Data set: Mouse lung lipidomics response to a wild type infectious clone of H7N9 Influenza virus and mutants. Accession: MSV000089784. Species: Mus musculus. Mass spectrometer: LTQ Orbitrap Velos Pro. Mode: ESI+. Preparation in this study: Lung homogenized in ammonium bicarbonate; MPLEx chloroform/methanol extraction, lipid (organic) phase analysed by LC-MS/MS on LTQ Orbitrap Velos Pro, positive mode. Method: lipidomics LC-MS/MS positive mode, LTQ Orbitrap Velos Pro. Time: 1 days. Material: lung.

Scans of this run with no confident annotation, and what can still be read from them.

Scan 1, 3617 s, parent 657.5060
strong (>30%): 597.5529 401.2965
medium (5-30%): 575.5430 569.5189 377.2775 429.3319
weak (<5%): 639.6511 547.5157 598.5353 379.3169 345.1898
Composition C39H70NaO6+; not identified further. This scan alone may not settle the call.

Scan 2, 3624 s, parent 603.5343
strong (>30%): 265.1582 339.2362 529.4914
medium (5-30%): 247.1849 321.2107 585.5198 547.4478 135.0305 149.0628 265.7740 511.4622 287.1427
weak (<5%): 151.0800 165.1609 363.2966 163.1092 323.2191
Composition C39H71O4+; not identified further. This scan alone may not settle the call.

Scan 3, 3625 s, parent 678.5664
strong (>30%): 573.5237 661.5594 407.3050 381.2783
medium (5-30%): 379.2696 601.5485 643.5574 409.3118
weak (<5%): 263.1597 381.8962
Composition C41H76NO6+; not identified further. This scan alone may not settle the call.

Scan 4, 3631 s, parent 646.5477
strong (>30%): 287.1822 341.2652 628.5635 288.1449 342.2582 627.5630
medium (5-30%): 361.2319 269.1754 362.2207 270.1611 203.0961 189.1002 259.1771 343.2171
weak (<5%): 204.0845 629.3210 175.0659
Ion formula probably C41H73O5+. The selected precursor is its M+1 isotope peak.

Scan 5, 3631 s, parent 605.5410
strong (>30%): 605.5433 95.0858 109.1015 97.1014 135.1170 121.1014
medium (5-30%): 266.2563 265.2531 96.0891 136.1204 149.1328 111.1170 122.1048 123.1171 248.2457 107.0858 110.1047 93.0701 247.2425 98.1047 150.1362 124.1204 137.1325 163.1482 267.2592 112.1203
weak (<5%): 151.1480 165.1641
Ion formula probably C39H71O4+.

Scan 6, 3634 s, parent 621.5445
strong (>30%): 339.2899 [C21H39O3+] 265.2528 [C18H33O+] 95.0858 [C7H11+] 135.1170 [C10H15+] 121.1014 [C9H13+] 109.1014 [C8H13+] 97.1014 [C7H13+] 621.5457 [C39H73O5+ (precursor)] 247.2421 [C18H31+]
medium (5-30%): 149.1326 [C11H17+] 529.4977 [C36H65O2+ (C3H8O3 lost)] 123.1170 [C9H15+] 111.1170 [C8H15+] 163.1482 [C12H19+] 107.0857 [C8H11+] 603.5343 [C39H71O4+ (H2O lost)] 177.1638 [C13H21+] 93.0701 [C7H9+] 139.1120 [C9H15O+] 137.1327 [C10H17+] 125.0963 [C8H13O+] 153.1275 [C10H17O+] 151.1482 [C11H19+] 111.0806 [C7H11O+] 165.1639 [C12H21+] 511.4883 [C36H63O+] 191.1794 [C14H23+] 97.0650 [C6H9O+]
Ion formula probably C39H73O5+.

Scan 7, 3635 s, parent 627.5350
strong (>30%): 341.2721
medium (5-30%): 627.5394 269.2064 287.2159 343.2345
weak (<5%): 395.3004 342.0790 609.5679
Composition C41H71O4+; not identified further. This scan alone may not settle the call. Some main peaks are unassigned, so the spectrum may be mixed.

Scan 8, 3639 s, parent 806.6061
strong (>30%): 184.0734 [C5H15NO4P+] 387.2896 [C25H39O3+]
medium (5-30%): 361.2741 [C23H37O3+] 415.3212 [C27H43O3+] 446.3395 [C24H49NO4P+] 119.0857 [C9H11+] 420.3245 93.0701 [C7H9+] 91.0545 [C7H7+] 121.1014 [C9H13+] 133.1014 [C10H13+] 95.0858 [C7H11+] 392.2926 [C20H43NO4P+] 389.3047 [C25H41O3+] 348.3629 [C24H46N+] 322.3473 [C22H44N+] 105.0701 [C8H9+] 131.0857 [C10H11+] 107.0857 [C8H11+] 185.0770 294.3159 [C20H40N+]
weak (<5%): 203.1796 [C15H23+] 417.3363 [C27H45O3+] 386.2774 109.1015 147.1170 117.0701 135.1170
Ion formula probably C47H85NO7P+. (p = 0.69)

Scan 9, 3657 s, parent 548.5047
strong (>30%): 107.0494 [C7H7O+] 460.9514 149.0597 [C9H9O2+] 149.0445
medium (5-30%): 100.1124 95.0858 [C7H11+] 264.2692 [C18H34N+] 530.5286 306.1429 95.9527 101.0309 467.7005 500.0523 536.2774 408.0849 444.5214 315.7440 290.9906 251.8765 98.1058 165.9900
Ion formula probably C35H66NO3+. Class: Fatty Acyls. This scan alone may not settle the call. (p = 0.90)

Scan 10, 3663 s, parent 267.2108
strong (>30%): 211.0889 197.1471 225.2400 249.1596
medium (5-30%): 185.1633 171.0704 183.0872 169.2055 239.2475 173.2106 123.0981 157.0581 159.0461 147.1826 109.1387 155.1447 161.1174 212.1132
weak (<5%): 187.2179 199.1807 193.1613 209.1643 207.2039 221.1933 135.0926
Composition C20H27+; not identified further. This scan alone may not settle the call. Some main peaks are unassigned, so the spectrum may be mixed.

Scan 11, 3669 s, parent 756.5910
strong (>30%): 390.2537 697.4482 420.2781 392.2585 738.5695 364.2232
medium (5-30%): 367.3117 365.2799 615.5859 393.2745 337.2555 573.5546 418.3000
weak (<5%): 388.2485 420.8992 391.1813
Ion formula probably C43H83NO7P+. This scan alone may not settle the call.

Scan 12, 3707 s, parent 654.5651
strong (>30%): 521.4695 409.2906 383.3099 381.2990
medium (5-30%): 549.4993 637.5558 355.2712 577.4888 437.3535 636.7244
Ion formula probably C39H76NO6+.

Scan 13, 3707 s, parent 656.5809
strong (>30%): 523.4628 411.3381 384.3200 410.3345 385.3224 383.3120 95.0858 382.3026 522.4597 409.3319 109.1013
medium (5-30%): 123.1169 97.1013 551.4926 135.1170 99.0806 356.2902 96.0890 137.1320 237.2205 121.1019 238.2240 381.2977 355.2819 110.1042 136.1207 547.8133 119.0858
Ion formula probably C39H78NO6+.

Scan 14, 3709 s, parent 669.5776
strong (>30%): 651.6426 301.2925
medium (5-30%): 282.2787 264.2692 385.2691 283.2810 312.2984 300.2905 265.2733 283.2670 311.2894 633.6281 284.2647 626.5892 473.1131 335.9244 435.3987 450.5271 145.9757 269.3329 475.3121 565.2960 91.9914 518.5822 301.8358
Composition C39H77N2O6+; not identified further. This ion alone may not settle the call.

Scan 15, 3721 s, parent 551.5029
strong (>30%): 551.5023 [C35H67O4+ (precursor)] 95.0857 [C7H11+] 109.1014 [C8H13+] 123.1169 [C9H15+]
medium (5-30%): 239.2371 [C16H31O+] 97.1014 [C7H13+] 137.1326 [C10H17+] 495.2652 111.1169 [C8H15+] 439.2034 135.1170 [C10H15+] 121.1013 [C9H13+] 151.1484 [C11H19+] 221.2262 [C16H29+] 165.1633 [C12H21+] 96.0890
weak (<5%): 267.2123 [C20H27+] 125.1329 [C9H17+] 110.1044 93.0697
Composition C35H67O4+; not identified further. (p = 1.00)

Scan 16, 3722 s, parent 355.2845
strong (>30%): 285.0098 95.0857 [C7H11+] 109.1013 [C8H13+] 355.2846 [C21H39O4+ (precursor)] 103.0755 [C5H11O2+]
medium (5-30%): 123.1168 [C9H15+] 266.9993 97.1013 [C7H13+] 104.0788 239.2370 [C16H31O+] 137.1328 [C10H17+] 111.1170 [C8H15+] 211.2059 [C14H27O+] 268.9786
weak (<5%): 151.1483 [C11H19+] 257.2485
Ion formula probably C21H39O4+. (p = 0.56)

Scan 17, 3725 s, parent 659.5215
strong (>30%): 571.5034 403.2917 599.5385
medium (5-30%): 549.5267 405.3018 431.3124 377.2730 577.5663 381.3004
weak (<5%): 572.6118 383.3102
Composition C39H72NaO6+; not identified further. This scan alone may not settle the call.

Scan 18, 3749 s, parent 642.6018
strong (>30%): 262.2530 [C18H32N+]
medium (5-30%): 264.2682 [C18H34N+] 250.2525 [C17H32N+] 280.2636 [C18H34NO+] 95.0857 [C7H11+] 109.1015 [C8H13+] 276.2660
weak (<5%): 278.2862 283.2625 [C18H35O2+] 210.0226 97.0674 369.3032 312.2989 313.1223 147.1203 284.2638 412.2025 195.0120 631.1018 92.1145 592.7616 609.9649
Ion formula probably C39H80NO5+. This scan alone may not settle the call. (p = 0.83)

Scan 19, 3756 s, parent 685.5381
strong (>30%): 95.0857 [C7H11+] 407.3158 685.5377 [C41H74NaO6+ (precursor)] 383.3162 [C23H43O4+] 575.5037 109.1014 [C8H13+] 576.5067 408.3192 123.1170 [C9H15+] 429.2978 [C25H42NaO4+] 384.3195
medium (5-30%): 121.1013 [C9H13+] 97.1014 [C7H13+] 135.1169 [C10H15+] 405.2980 [C23H42NaO4+] 137.1326 [C10H17+] 263.2372 [C18H31O+] 597.4836 [C37H66NaO4+ (C4H8O2 lost)] 239.2372 [C16H31O+] 381.3004 [C23H41O4+] 93.0701 [C7H9+] 598.4889 107.0856 [C8H11+] 430.3017 409.3318 [C25H45O4+] 149.1326 [C11H17+] 133.1013 [C10H13+] 163.1483 [C12H19+]
Ion C41H74NaO6+, likely [M+Na]+ of C41H74O6; structure open. (p = 0.92)
